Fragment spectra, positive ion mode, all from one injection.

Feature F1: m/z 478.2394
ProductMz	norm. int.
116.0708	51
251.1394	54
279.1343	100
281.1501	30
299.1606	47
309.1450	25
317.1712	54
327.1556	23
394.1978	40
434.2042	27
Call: By mass alone: 116.0708 C5H10NO2+. Retention time: 1.5 min.

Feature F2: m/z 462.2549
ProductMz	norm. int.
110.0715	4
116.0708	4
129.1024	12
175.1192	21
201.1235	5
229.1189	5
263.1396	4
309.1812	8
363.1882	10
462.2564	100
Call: By mass alone: 116.0708 C5H10NO2+, 110.0715 C5H8N3+. Retention time: 1.5 min.

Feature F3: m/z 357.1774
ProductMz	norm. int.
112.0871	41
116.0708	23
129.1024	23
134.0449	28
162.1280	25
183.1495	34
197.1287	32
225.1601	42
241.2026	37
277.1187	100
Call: By mass alone: 162.1280 C11H16N+, 116.0708 C5H10NO2+, 112.0871 C5H10N3+. Tentative formulas, best first: C15H25N4O6+ (score 0.31, explains 93%). Retention time: 1.5 min.

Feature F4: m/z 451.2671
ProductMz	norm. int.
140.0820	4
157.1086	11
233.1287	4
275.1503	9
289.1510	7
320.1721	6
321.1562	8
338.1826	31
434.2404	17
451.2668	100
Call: [M+H]+ of C21H34N6O5; a weak lead is Arg-Tyr-Ile, CCC(C)C(NC(=O)C(Cc1ccc(O)cc1)NC(=O)C(N)CCCN=C(N)N)C(=O)O or something close to it. Likely class: Polypeptides. Retention time: 1.5 min.
Fragment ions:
  140.0820 C6H10N3O+
  157.1086 C6H13N4O+
  233.1287 C13H17N2O2+
  275.1503 C14H19N4O2+
  289.1510 C11H21N4O5+
  320.1721 C15H22N5O3+
  321.1562 C15H21N4O4+
  338.1826 C15H24N5O4+
  434.2404 C21H32N5O5+ (loss of NH3)
  451.2668 C21H35N6O5+ precursor
Chance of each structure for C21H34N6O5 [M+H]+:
  Arg-Tyr-Ile, CCC(C)C(NC(=O)C(Cc1ccc(O)cc1)NC(=O)C(N)CCCN=C(N)N)C(=O)O, p=0.05
  Arg-Tyr-Leu, CC(C)CC(NC(=O)C(Cc1ccc(O)cc1)NC(=O)C(N)CCCN=C(N)N)C(=O)O, p=0.05
  not listed, p=0.90

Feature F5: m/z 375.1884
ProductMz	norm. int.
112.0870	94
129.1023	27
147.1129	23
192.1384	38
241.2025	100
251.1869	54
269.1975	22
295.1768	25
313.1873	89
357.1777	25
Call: Ion C15H27N4O7+, likely [M+H]+ of C15H26N4O7; structure open. A better scan would help confirm this. Retention time: 1.5 min.
Fragment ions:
  112.0870 C5H10N3+
  147.1129 C6H15N2O2+
  192.1384 C12H18NO+
  241.2025 C12H25N4O+
  251.1869 C13H23N4O+
  269.1975 C13H25N4O2+
  295.1768 C14H23N4O3+ (loss of CH4O4)
  313.1873 C14H25N4O4+ (loss of CH2O3)
  357.1777 C15H25N4O6+ (loss of H2O)

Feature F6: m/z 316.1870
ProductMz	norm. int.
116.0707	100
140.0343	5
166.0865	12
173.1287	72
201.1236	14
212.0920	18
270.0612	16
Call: [M+H]+ of C14H25N3O5; a weak lead is Leu-Ser-Pro, CC(C)CC(N)C(=O)NC(CO)C(=O)N1CCCC1C(=O)O or something close to it. Likely class: Carboxylic acids and derivatives. Retention time: 1.5 min.
Fragment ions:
  116.0707 C5H10NO2+
  140.0343 C6H6NO3+
  166.0865 C9H12NO2+
  173.1287 C8H17N2O2+
  201.1236 C9H17N2O3+
  212.0920 C10H14NO4+

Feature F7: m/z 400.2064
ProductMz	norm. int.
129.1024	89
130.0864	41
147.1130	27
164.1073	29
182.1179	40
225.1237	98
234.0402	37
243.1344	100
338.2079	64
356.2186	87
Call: By mass alone: 164.1073 C10H14NO+, 147.1130 C6H15N2O2+, 130.0864 C6H12NO2+. Retention time: 1.5 min.

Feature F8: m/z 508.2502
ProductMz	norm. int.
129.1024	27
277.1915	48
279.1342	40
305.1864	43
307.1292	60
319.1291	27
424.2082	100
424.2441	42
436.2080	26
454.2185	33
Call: Neutral losses: 3 H2O to 454.2185. Retention time: 1.5 min.

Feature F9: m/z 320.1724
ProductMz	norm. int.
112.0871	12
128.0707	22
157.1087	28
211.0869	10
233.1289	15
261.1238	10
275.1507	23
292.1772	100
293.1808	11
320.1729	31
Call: Neutral losses: CO to 292.1772, CH3NO to 275.1507. Tentative formulas, best first: C15H22N5O3+ (score 0.67, explains 88%). The first would be C15H21N5O3 as [M+H]+. Assuming C15H22N5O3+: main product ions: 292.1772 C14H22N5O2+, 275.1507 C14H19N4O2+, 261.1238 C14H17N2O3+, 233.1289 C13H17N2O2+, 211.0869 C13H11N2O+, 157.1087 C6H13N4O+, 128.0707 C6H10NO2+, 112.0871 C5H10N3+. Retention time: 1.5 min.

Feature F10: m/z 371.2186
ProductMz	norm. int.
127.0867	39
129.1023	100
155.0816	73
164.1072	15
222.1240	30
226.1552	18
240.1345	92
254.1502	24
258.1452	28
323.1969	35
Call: By mass alone: 164.1072 C10H14NO+, 155.0816 C7H11N2O2+, 127.0867 C6H11N2O+. Retention time: 1.6 min.

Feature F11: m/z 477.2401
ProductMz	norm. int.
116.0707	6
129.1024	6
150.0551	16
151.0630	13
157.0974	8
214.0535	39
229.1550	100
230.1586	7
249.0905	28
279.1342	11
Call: Ion C20H37N4O7S+, likely [M+H]+ of C20H36N4O7S; structure open. Likely class: Polypeptides. Retention time: 1.6 min.
Fragment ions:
  116.0707 C5H10NO2+
  150.0551 C8H8NO2+
  151.0630 C8H9NO2+•
  157.0974 C7H13N2O2+
  214.0535 C9H12NO3S+
  229.1550 C11H21N2O3+
  279.1342 C14H19N2O4+
Chance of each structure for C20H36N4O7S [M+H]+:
  CCC(C)C(NC(=O)C1CCCN1C(=O)C(CCS(C)=O)NC(=O)C(N)C(C)O)C(=O)O (in silico), p=0.08
  CC(C)CC(NC(=O)C1CCCN1C(=O)C(CCS(C)=O)NC(=O)C(N)C(C)O)C(=O)O (in silico), p=0.03
  not listed, p=0.89

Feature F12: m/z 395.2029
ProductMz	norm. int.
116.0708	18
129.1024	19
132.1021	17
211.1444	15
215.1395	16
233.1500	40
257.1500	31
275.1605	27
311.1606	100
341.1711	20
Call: Tentative composition C16H31N2O9+. Retention time: 1.6 min.
Fragment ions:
  116.0708 C5H10NO2+
  132.1021 C6H14NO2+
  211.1444 C11H19N2O2+
  215.1395 C10H19N2O3+
  233.1500 C10H21N2O4+
  257.1500 C12H21N2O4+
  275.1605 C12H23N2O5+
  311.1606 C15H23N2O5+ (loss of CH8O4)
  341.1711 C16H25N2O6+ (loss of 3 H2O)

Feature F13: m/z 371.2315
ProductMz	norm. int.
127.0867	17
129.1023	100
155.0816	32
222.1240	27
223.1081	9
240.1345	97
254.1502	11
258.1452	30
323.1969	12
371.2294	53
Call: Ion C17H31N4O5+, likely [M+H]+ of C17H30N4O5; structure open. Retention time: 1.6 min.
Fragment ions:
  127.0867 C6H11N2O+
  155.0816 C7H11N2O2+
  222.1240 C11H16N3O2+
  223.1081 C11H15N2O3+
  240.1345 C11H18N3O3+
  254.1502 C12H20N3O3+
  258.1452 C11H20N3O4+
  371.2294 C17H31N4O5+ precursor

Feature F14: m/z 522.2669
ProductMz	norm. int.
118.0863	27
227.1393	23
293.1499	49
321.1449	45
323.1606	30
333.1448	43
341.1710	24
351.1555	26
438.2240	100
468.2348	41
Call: Neutral losses: 3 H2O to 468.2348. By mass alone: 118.0863 C5H12NO2+. Retention time: 1.6 min.

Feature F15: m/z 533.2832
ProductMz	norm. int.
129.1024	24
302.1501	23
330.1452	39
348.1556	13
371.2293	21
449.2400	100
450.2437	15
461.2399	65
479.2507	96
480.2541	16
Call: Neutral losses: 3 H2O to 479.2507, C6H10O5 to 371.2293. Retention time: 1.6 min.

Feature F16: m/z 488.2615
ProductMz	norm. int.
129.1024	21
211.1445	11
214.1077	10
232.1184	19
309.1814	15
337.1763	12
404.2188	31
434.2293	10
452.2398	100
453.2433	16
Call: Tentative composition C22H38N3O9+. Retention time: 1.6 min.
Fragment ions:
  211.1445 C11H19N2O2+
  214.1077 C10H16NO4+
  232.1184 C10H18NO5+
  309.1814 C16H25N2O4+
  337.1763 C17H25N2O5+
  404.2188 C21H30N3O5+ (loss of CH8O4)
  434.2293 C22H32N3O6+ (loss of 3 H2O)
  452.2398 C22H34N3O7+ (loss of 2 H2O)

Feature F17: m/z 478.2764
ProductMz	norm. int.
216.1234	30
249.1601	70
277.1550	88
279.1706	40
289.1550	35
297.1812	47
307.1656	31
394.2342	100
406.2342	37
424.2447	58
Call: Ion C21H40N3O9+, likely [M+H]+ of C21H39N3O9; structure open. Retention time: 1.7 min.
Fragment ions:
  216.1234 C10H18NO4+
  249.1601 C14H21N2O2+
  297.1812 C15H25N2O4+
  394.2342 C20H32N3O5+ (loss of CH8O4)
  406.2342 C21H32N3O5+ (loss of H8O4)
  424.2447 C21H34N3O6+ (loss of 3 H2O)
Chance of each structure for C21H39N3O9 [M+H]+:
  CC(C)C(NC(=O)C(NC(=O)C(NCC(=O)C(O)C(O)C(O)CO)C(C)C)C(C)C)C(=O)O (in silico), p=0.12
  not listed, p=0.88

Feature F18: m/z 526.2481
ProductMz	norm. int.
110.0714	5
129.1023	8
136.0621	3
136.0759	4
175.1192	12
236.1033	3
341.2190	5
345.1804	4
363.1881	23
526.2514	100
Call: Tentative composition C21H37N5NaO9+. Another ion of the same compound would help confirm this. Retention time: 1.7 min.
Fragment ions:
  110.0714 C5H8N3+
  136.0621 C5H6N5+
  175.1192 C6H15N4O2+
  236.1033 C11H14N3O3+
  345.1804 C19H25N2O4+
  526.2514 C21H37N5NaO9+ precursor

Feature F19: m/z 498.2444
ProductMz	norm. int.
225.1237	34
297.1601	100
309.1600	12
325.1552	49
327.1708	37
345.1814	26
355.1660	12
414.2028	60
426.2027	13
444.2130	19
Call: Neutral losses: 3 H2O to 444.2130. Retention time: 1.7 min.

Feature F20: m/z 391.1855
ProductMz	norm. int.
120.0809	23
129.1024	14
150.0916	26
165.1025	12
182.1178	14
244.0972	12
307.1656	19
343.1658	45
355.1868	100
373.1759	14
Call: Tentative composition C20H27N2O6+. Retention time: 1.7 min.
Fragment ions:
  150.0916 C9H12NO+
  165.1025 C9H13N2O+
  182.1178 C10H16NO2+
  244.0972 C14H14NO3+
  307.1656 C16H23N2O4+ (loss of C4H4O2)
  343.1658 C19H23N2O4+ (loss of CH4O2)
  373.1759 C20H25N2O5+ (loss of H2O)

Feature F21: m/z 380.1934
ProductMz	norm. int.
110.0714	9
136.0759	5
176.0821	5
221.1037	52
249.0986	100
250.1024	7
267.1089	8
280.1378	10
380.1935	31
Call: Tentative composition C17H26N5O5+. Retention time: 1.7 min.
Fragment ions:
  110.0714 C5H8N3+
  176.0821 C9H10N3O+
  221.1037 C10H13N4O2+
  249.0986 C11H13N4O3+
  267.1089 C11H15N4O4+
  380.1935 C17H26N5O5+ precursor

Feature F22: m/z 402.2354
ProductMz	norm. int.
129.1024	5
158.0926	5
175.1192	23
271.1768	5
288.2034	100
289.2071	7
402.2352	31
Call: Ion C17H32N5O6+, likely [M+H]+ of C17H31N5O6; structure open. A better scan would help confirm this. Retention time: 1.7 min.
Fragment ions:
  158.0926 C6H12N3O2+
  175.1192 C6H15N4O2+
  271.1768 C12H23N4O3+
  288.2034 C12H26N5O3+
  402.2352 C17H32N5O6+ precursor

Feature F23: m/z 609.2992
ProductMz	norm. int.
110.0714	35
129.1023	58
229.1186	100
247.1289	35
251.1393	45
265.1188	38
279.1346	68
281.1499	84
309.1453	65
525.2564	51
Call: By mass alone: 110.0714 C5H8N3+. Retention time: 1.7 min.

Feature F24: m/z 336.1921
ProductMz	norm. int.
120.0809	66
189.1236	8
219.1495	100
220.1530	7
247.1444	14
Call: [M+H]+ of C17H25N3O4; a weak lead is Phe-Val-Ala, CC(NC(=O)C(NC(=O)C(N)Cc1ccccc1)C(C)C)C(=O)O or something close to it. Retention time: 1.7 min.
Fragment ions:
  189.1236 C8H17N2O3+
  219.1495 C13H19N2O+
  247.1444 C14H19N2O2+ (loss of C3H7NO2)
Chance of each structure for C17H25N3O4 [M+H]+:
  Phe-Val-Ala, CC(NC(=O)C(NC(=O)C(N)Cc1ccccc1)C(C)C)C(=O)O, p=0.35
  not listed, p=0.65

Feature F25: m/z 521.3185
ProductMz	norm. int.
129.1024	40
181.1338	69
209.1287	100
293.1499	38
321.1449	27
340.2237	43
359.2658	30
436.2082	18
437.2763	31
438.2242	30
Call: Tentative composition C23H45N4O9+. A better scan would help confirm this. Retention time: 1.7 min.
Fragment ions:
  181.1338 C10H17N2O+
  209.1287 C11H17N2O2+
  340.2237 C17H30N3O4+
  359.2658 C17H35N4O4+

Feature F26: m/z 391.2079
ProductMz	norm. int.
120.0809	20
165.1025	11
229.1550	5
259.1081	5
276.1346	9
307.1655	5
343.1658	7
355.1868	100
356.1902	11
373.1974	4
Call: Ion C17H31N2O8+, likely [M+H]+ of C17H30N2O8; structure open. Likely class: Carboxylic acids and derivatives. A better scan would help confirm this. Retention time: 1.7 min.
Fragment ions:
  165.1025 C9H13N2O+
  229.1550 C11H21N2O3+
  259.1081 C14H15N2O3+
  307.1655 C16H23N2O4+ (loss of CH8O4)
  355.1868 C17H27N2O6+ (loss of 2 H2O)
  373.1974 C17H29N2O7+ (loss of H2O)
Chance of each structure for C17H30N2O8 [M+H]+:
  CC(C)CC(NC(=O)C1CCCN1CC(=O)C(O)C(O)C(O)CO)C(=O)O (in silico), p=0.10
  not listed, p=0.90

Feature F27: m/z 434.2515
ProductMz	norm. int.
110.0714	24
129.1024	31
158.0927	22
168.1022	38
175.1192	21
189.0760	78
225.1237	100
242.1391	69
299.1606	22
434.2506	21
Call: Tentative composition C19H36N3O8+. Retention time: 1.7 min.
Fragment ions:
  110.0714 C5H8N3+
  158.0927 C6H12N3O2+
  168.1022 C9H14NO2+
  189.0760 C8H13O5+
  225.1237 C11H17N2O3+
  242.1391 C12H20NO4+
  299.1606 C14H23N2O5+
  434.2506 C19H36N3O8+ precursor

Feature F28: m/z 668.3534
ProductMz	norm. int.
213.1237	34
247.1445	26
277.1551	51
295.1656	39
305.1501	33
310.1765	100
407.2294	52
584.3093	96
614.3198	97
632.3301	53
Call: Not annotated. Retention time: 1.7 min.

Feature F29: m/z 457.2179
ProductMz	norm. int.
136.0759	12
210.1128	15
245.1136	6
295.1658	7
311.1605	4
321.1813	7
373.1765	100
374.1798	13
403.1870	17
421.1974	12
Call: Tentative composition C21H33N2O9+. A better scan would help confirm this. Retention time: 1.7 min.
Fragment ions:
  210.1128 C11H16NO3+
  245.1136 C10H17N2O5+
  295.1658 C15H23N2O4+
  311.1605 C15H23N2O5+
  321.1813 C17H25N2O4+
  373.1765 C20H25N2O5+ (loss of CH8O4)
  403.1870 C21H27N2O6+ (loss of 3 H2O)
  421.1974 C21H29N2O7+ (loss of 2 H2O)

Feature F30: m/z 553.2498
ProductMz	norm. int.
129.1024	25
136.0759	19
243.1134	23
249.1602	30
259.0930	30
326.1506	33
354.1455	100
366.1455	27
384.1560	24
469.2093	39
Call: Ion C25H37N4O10+, likely [M+H]+ of C25H36N4O10; structure open. Likely class: Polypeptides. A better scan would help confirm this. Retention time: 1.7 min.
Fragment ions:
  243.1134 C14H15N2O2+
  249.1602 C14H21N2O2+
  259.0930 C10H15N2O6+
  326.1506 C18H20N3O3+
  354.1455 C21H22O5+•
  366.1455 C22H22O5+•
  384.1560 C22H24O6+•
  469.2093 C24H29N4O6+ (loss of CH8O4)

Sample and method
Sample origin: Rhizobacter sp. OV335
Acquired on: Q Exactive
Method: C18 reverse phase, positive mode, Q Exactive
Medium: R2A
Strain: Rhizobacter sp. OV335
Extract: methanol-water (1:1)
Material: culture supernatant
Study: Populus trees 153 microbial isolates
Repository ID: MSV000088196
